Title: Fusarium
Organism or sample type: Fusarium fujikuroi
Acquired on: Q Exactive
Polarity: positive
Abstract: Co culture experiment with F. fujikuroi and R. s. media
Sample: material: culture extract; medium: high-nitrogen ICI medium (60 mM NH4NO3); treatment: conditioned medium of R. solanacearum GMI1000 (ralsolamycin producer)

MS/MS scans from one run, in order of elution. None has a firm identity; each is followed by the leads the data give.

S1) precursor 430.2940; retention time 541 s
**vs [60-100%]** 357.270
**s [25-60%]** 337.253 [C24H33O+] / 355.263 [C24H35O2+] / 412.285 [C26H38NO3+]
**m [5-25%]** 76.040 [C2H6NO2+] / 158.081 [C7H12NO3+] / 209.134 [C16H17+] / 213.164 [C16H21+] / 227.144 [C16H19O+] / 319.243 [C24H31+] / 338.256 / 356.267 / 358.272 / 375.280
-> Ion formula C26H40NO4+; adduct and structure open. Estimated probability 1.00.

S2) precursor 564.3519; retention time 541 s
**vs [60-100%]** 337.253 [C24H33O+] / 412.285 [C26H38NO3+]
**s [25-60%]** 76.040 [C2H6NO2+] / 135.081 [C9H11O+] / 173.096 [C12H13O+] / 209.117 [C12H17O3+] / 227.144 [C16H19O+] / 319.243 / 338.256 / 355.263 [C24H35O2+] / 465.253
**m [5-25%]** 158.082 [C7H12NO3+] / 209.133 [C16H17+] / 447.242
-> C31H50NO8+; most likely C31H49NO8 as [M+H]+. No structure assigned. Estimated probability 0.81.
Possible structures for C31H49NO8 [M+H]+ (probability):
  CC(=O)CCC(=O)OC1CCC2(C)C(C1)CC(O)C1C2CC(O)C2(C)C(C(C)CCC(=O)NCC(=O)O)CCC12 (in silico), p=0.12
  CC(=O)CCC(=O)OC1CC2C(C(O)CC3CC(O)CCC32C)C2CCC(C(C)CCC(=O)NCC(=O)O)C12C (in silico), p=0.03
  not listed, p=0.85

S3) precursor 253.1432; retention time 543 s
**vs [60-100%]** 105.071 [C8H9+]
**m [5-25%]** 106.074 / 135.081 [C9H11O+] / 207.114
**w [0-5%]** 86.097 / 121.029 [C7H5O2+] / 211.145
-> Ion formula probably C14H21O4+. Estimated probability 0.63.

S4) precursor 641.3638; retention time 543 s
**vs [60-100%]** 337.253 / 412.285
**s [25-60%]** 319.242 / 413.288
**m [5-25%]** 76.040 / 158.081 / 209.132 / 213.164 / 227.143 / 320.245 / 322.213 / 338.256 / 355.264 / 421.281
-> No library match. Candidate ion formulas, none certain: C32H53N2O11+ (score 0.23, explains 93%). Low-mass fragments fit 76.040 C2H6NO2+.

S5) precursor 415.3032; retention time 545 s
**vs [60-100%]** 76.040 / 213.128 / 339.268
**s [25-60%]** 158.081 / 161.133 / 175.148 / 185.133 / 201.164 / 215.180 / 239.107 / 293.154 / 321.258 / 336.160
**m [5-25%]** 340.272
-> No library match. Formula: undetermined. Low-mass fragments fit 161.133 C12H17+.

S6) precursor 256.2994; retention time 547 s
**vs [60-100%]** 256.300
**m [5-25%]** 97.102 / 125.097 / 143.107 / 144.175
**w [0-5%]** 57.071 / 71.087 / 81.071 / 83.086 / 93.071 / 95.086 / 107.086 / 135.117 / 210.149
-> Ion formula probably C17H38N+.

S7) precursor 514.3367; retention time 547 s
**vs [60-100%]** 355.263 [C24H35O2+]
**s [25-60%]** 356.266
**m [5-25%]** 175.123 / 337.253 [C24H33O+] / 373.274 [C24H37O3+] / 470.100 / 470.287
**w [0-5%]** 245.154 [C16H21O2+] / 319.245 / 338.255 / 413.288 / 443.278 / 471.104
-> C27H48NO8+; most likely C27H44O8 as [M+NH4]+. No structure assigned. Likely class: Steroids and steroid derivatives. Estimated probability 0.79.
Possible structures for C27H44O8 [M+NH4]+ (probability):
  CC(CCC(=O)OC(=O)C(O)CO)C1CCC2C3C(O)CC4CC(O)CCC4(C)C3CC(O)C12C, p=0.07
  CC(CCC(=O)O)C1CCC2C3C(O)CC4CC(OC(=O)OCCO)CCC4(C)C3CC(O)C12C (in silico), p=0.04
  not listed, p=0.89

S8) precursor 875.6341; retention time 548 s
**vs [60-100%]** 414.300 [C26H40NO3+]
**s [25-60%]** 415.303
**m [5-25%]** 339.268 [C24H35O+] / 355.263 [C24H35O2+] / 371.258 [C24H35O3+] / 372.262 / 432.311 [C26H42NO4+]
**w [0-5%]** 321.257 / 373.273 / 416.305 / 433.314
-> Ion formula probably C50H87N2O10+. Another ion of the same compound would help confirm this. Estimated probability 0.89.

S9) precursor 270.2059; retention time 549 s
**vs [60-100%]** 90.056 [C3H8NO2+] / 101.060 [C5H9O2+] / 270.206 [C15H28NO3+ precursor]
**m [5-25%]** 71.087 [C5H11+] / 73.066 [C4H9O+] / 76.040 [C2H6NO2+] / 81.071 [C6H9+] / 95.086 [C7H11+] / 105.071 [C8H9+] / 111.045 [C6H7O2+] / 155.070 [C8H11O3+] / 169.086 [C9H13O3+] / 170.154 [C10H20NO+] / 181.087
-> C15H28NO3+; most likely C15H27NO3 as [M+H]+. No structure assigned. Likely class: Carboxylic acids and derivatives. Estimated probability 0.82.

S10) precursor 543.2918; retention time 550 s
**vs [60-100%]** 355.263 / 543.294 [C29H44NaO8+ precursor]
**s [25-60%]** 356.266
**m [5-25%]** 135.081 [C9H11O+] / 227.084
**w [0-5%]** 173.096 [C12H13O+] / 209.117 / 229.081 / 245.153 / 337.253 [C24H33O+] / 357.269 / 468.220 / 504.228 / 541.240
-> C29H44NaO8+; most likely C29H44O8 as [M+Na]+. No structure assigned. Another ion of the same compound would help confirm this. Estimated probability 0.78.

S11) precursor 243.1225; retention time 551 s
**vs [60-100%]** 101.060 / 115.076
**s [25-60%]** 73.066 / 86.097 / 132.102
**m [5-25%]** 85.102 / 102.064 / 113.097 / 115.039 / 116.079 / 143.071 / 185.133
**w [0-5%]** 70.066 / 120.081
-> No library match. Formula: undetermined. Low-mass fragments fit 132.102 C6H14NO2+, 115.076 C6H11O2+, 115.039 C5H7O3+, 113.097 C7H13O+, 101.060 C5H9O2+, 86.097 C5H12N+, 85.102 C6H13+. Possible markers: 86.097 (leucine or isoleucine immonium).

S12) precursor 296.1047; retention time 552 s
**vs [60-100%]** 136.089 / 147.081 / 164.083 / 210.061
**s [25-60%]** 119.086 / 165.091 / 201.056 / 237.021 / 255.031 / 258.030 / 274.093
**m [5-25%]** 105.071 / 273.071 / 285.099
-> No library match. Formula: undetermined. Low-mass fragments fit 119.086 C9H11+, 105.071 C8H9+.

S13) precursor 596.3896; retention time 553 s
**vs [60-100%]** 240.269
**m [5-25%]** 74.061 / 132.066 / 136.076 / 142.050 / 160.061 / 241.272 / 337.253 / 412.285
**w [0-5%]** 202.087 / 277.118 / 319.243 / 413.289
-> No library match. Candidate ion formulas, none certain: C31H54N3O8+ (score 0.31, explains 82%). Low-mass fragments fit 142.050 C6H8NO3+, 136.076 C8H10NO+, 132.066 C5H10NO3+.

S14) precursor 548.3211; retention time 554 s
**vs [60-100%]** 337.253 [C24H33O+] / 339.269 [C24H35O+] / 414.301 [C26H40NO3+] / 486.254 / 487.256 [C27H37NO7+•]
**s [25-60%]** 76.040 / 135.081 [C9H11O+] / 215.180 [C16H23+] / 321.258 [C24H33+] / 412.285 [C26H38NO3+] / 415.304 / 502.223 / 505.268 [C27H39NO8+•] / 546.278
-> Ion formula probably C30H46NO8+. Estimated probability 0.81.

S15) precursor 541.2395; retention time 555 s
**vs [60-100%]** 355.263 / 541.241 [C28H38NaO9+ precursor]
**s [25-60%]** 453.225 [C25H34NaO6+]
**m [5-25%]** 135.081 [C9H11O+] / 173.096 [C12H13O+] / 209.117 / 227.083 / 319.241 / 337.252 [C22H34NaO+] / 356.266 / 412.285 / 454.229 / 486.254 / 487.257
-> C28H38NaO9+; most likely C28H38O9 as [M+Na]+. No structure assigned. Estimated probability 0.85.
